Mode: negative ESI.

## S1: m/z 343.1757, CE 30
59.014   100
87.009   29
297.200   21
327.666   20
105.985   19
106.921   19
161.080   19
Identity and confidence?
Peaks explained: 87.009 C3H3O3-, 59.014 C2H3O2-. Best ion formula, uncertain: C17H27O7-. The spectrum may be mixed. Observed at 2.0 min.

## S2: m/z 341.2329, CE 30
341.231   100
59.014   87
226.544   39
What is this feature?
Ion formula C19H33O5-; adduct and structure open. A better scan would help confirm this. The spectrum may be mixed. Observed at 2.0 min.

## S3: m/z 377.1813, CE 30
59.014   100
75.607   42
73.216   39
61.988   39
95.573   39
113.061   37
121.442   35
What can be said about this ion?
Best ion formula, uncertain: C17H29O9-. Some main peaks are unassigned, so the spectrum may be mixed. The spectrum may be mixed. Observed at 2.0 min.

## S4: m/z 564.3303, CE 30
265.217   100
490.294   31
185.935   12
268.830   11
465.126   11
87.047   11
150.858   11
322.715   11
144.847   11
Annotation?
Tentatively the lipid LPC 17:2 (C25H48NO7P, [M+CH3COO]-). A better scan would help confirm this. Observed at 2.0 min.

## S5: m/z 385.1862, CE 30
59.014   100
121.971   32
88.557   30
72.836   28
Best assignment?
Best ion formula, uncertain: C19H29O8-. A better scan would help confirm this. The spectrum may be mixed. Observed at 2.0 min.

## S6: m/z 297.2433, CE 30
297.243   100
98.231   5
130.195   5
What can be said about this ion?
Ion formula C18H33O3-; adduct and structure open. A better scan would help confirm this. Observed at 2.0 min.

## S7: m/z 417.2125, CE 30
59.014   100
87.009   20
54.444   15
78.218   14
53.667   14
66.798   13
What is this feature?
Fragments: 87.009 C3H3O3-, 59.014 C2H3O2-. Ion formula C20H33O9-; adduct and structure open. Observed at 2.0 min.

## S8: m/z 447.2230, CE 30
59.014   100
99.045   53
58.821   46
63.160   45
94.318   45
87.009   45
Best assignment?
Main product ions: 99.045 C5H7O2-, 59.014 C2H3O2-. Ion formula C21H35O10-; adduct and structure open. The spectrum may be mixed. Observed at 2.0 min.

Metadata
Organism or sample type: Caenorhabditis elegans
Mass spectrometer: Thermo Orbitrap ID-X Tribrid
Study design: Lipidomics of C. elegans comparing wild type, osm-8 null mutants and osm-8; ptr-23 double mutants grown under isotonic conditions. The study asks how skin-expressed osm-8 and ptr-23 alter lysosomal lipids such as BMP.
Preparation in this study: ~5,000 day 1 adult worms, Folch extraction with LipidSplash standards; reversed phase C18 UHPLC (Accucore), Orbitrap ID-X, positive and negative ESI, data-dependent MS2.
Method: negative mode lipidomics, C18
Material: whole worms (day 1 adults)
Time: day 1 adult
Medium: NGM plates with OP50, 51 mM NaCl
Genotype: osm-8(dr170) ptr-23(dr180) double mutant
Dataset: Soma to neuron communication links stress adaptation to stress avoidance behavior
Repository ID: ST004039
